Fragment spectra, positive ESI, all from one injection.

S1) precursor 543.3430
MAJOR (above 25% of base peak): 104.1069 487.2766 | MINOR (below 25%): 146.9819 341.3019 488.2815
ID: Probably LPS 18:0, C24H48NO9P, as [M+NH4]+. This ion alone may not settle the call. It comes off at 387 s.
Fragment ions: m/z 104.1069 C5H14NO+; m/z 341.3019 C21H41O3+; m/z 487.2766 C20H44N2O9P+ (loss of C4H8)

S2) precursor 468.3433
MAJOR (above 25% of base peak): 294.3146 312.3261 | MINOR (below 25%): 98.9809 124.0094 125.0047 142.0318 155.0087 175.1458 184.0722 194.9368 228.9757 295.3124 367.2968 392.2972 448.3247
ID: Probably LPE O-18:0, C23H50NO6P, as [M+H]+. It comes off at 393 s.
Fragment ions: m/z 184.0722 C5H15NO4P+; m/z 294.3146 C20H40N+; m/z 312.3261 C20H42NO+; m/z 367.2968 C19H44O4P+

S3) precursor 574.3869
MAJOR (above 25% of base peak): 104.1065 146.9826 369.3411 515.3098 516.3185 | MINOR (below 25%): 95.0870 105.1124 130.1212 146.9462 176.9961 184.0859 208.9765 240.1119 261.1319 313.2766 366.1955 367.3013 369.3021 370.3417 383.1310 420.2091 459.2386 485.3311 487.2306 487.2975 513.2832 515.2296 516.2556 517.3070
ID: C28H58NNaO7P+; most likely C28H58NO7P as [M+Na]+. No structure assigned. Class: Glycerophospholipids. It comes off at 394 s.
Fragment ions: m/z 104.1065 C5H14NO+; m/z 130.1212 C7H16NO+; m/z 367.3013 C26H39O+; m/z 420.2091 C17H36NNaO7P+; m/z 515.3098 C25H49NaO7P+ (loss of C3H9N)

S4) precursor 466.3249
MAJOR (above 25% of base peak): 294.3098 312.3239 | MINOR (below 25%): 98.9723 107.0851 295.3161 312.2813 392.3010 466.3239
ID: The ion is C23H49NO6P+. This scan alone may not settle the call. It comes off at 395 s.

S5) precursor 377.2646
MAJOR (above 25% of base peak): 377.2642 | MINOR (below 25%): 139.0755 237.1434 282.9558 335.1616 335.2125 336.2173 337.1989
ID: Tentative composition C23H37O4+. This scan alone may not settle the call. It comes off at 408 s.

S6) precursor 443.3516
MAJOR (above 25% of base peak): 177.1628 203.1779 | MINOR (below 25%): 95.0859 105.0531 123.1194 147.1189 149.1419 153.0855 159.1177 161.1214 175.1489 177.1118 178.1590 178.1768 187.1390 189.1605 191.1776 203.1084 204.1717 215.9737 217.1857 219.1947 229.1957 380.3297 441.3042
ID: Tentative composition C29H47O3+. It comes off at 412 s.
Fragment ions: m/z 95.0859 C7H11+; m/z 105.0531 C4H9O3+; m/z 159.1177 C12H15+; m/z 175.1489 C13H19+; m/z 177.1628 C13H21+; m/z 191.1776 C14H23+; m/z 203.1779 C15H23+; m/z 219.1947 C12H27O3+; m/z 229.1957 C17H25+

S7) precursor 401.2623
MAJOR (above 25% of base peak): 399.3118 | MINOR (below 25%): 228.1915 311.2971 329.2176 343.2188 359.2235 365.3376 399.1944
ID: Tentative composition C23H38NaO4+. This scan alone may not settle the call. Much of the strong signal is not assigned to this ion. It comes off at 414 s.

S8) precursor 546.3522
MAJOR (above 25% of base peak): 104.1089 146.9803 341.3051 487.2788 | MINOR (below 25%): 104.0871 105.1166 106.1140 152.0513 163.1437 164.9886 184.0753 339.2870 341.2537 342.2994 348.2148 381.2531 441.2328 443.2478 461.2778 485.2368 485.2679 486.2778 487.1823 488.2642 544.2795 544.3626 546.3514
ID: C26H54NNaO7P+; most likely C26H54NO7P as [M+Na]+. No structure assigned. Class: Glycerophospholipids. It comes off at 415 s.
Fragment ions: m/z 146.9803 C2H5NaO4P+; m/z 184.0753 C12H10NO+; m/z 341.3051 C21H41O3+; m/z 342.2994 C20H40NO3+; m/z 381.2531 C20H39NaO3P+; m/z 487.2788 C23H45NaO7P+ (loss of C3H9N); m/z 546.3514 precursor

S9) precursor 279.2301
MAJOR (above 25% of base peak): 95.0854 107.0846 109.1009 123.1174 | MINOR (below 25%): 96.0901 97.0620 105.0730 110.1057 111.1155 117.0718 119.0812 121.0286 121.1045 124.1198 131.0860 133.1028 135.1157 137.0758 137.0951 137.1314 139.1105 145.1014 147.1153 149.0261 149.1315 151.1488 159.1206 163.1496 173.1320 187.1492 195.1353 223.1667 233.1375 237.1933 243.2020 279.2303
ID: A weak lead: FA 18:3, C18H30O2, [M+H]+. It comes off at 416 s.
Fragment ions: m/z 95.0854 C7H11+; m/z 107.0846 C8H11+; m/z 109.1009 C8H13+; m/z 111.1155 C8H15+; m/z 123.1174 C9H15+; m/z 131.0860 C10H11+; m/z 135.1157 C10H15+; m/z 137.0951 C9H13O+; m/z 137.1314 C10H17+; m/z 139.1105 C9H15O+; m/z 145.1014 C11H13+; m/z 147.1153 C11H15+; m/z 149.1315 C11H17+; m/z 151.1488 C11H19+; m/z 279.2303 precursor

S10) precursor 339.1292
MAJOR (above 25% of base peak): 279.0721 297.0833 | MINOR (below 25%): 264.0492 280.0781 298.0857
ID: Tentative composition C17H18F3N2O2+. It comes off at 419 s.
Structure candidates for C17H17F3N2O2 [M+H]+, most likely first: Cc1c(Nc2ncccc2C(=O)OC(C)C)cccc1C(F)(F)F: 24%; none of these: 76%
Fragment ions: m/z 279.0721 C14H10F3N2O+ (loss of C3H8O); m/z 297.0833 C14H12F3N2O2+ (loss of C3H6)

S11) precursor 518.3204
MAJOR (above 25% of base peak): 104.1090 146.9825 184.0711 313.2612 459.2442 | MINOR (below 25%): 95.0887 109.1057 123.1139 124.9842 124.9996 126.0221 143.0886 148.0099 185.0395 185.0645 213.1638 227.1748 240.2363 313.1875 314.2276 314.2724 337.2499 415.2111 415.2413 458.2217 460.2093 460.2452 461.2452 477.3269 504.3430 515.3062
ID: Probably LPC 16:0, C24H50NO7P, as [M+Na]+. It comes off at 438 s.
Fragment ions: m/z 146.9825 C2H5NaO4P+; m/z 213.1638 C16H21+; m/z 313.1875 C15H31NaO3P+; m/z 314.2276 C15H33NNaO4+; m/z 459.2442 C21H41NaO7P+ (loss of C3H9N)

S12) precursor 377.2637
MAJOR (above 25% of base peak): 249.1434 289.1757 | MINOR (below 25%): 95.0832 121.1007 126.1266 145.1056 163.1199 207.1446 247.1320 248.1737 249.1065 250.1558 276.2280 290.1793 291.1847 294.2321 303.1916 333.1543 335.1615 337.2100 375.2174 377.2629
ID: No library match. Candidate ion formulas, none certain: C18H37N2O6+ (score 0.21, explains 66%). It comes off at 439 s.

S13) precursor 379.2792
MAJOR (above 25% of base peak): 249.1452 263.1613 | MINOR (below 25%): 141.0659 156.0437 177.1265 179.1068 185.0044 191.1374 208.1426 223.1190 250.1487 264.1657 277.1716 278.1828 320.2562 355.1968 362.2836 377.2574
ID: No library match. Candidate ion formulas, none certain: C18H39N2O6+ (score 0.76, explains 75%). Top candidate: [M+H]+ of C18H38N2O6. Assuming C18H39N2O6+: peaks explained: 263.1613 C11H23N2O5+, 249.1452 C10H21N2O5+, 223.1190 C9H19O6+, 191.1374 C8H19N2O3+, 179.1068 C11H15O2+, 177.1265 C12H17O+, 141.0659 C6H9N2O2+. It comes off at 454 s.

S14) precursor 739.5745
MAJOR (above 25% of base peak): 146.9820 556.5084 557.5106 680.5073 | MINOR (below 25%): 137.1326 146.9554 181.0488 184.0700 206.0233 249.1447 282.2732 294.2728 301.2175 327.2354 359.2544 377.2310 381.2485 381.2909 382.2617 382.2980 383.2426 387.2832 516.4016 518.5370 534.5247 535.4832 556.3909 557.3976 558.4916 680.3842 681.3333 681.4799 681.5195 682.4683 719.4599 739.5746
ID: C40H81N2NaO6P+; most likely C40H81N2O6P as [M+Na]+. No structure assigned. It comes off at 460 s.
Fragment ions: m/z 137.1326 C10H17+; m/z 146.9820 C2H5NaO4P+; m/z 301.2175 C20H29O2+; m/z 681.5195 C38H75NaO6P+ (loss of C2H6N2); m/z 739.5746 precursor

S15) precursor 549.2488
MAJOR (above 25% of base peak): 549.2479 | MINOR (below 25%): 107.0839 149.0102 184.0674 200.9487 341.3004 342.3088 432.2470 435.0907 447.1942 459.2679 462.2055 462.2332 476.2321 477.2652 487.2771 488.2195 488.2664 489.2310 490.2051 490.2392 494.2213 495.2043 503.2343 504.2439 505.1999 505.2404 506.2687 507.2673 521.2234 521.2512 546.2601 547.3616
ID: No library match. No confident formula. Losses from the precursor: CO to 521.2512, C2H4O2 to 489.2310. It comes off at 472 s.

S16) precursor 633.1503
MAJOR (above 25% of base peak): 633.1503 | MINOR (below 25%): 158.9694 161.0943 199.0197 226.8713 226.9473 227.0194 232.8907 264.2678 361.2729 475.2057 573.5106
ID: Likely siloxane background ion. This scan alone may not settle the call. It comes off at 491 s.

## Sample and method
Source given for the study: animalia
Instrument: maXis
Preparation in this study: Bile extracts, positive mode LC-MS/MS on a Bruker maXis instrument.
Material: bile
Method: positive mode LC-MS/MS, maXis
Data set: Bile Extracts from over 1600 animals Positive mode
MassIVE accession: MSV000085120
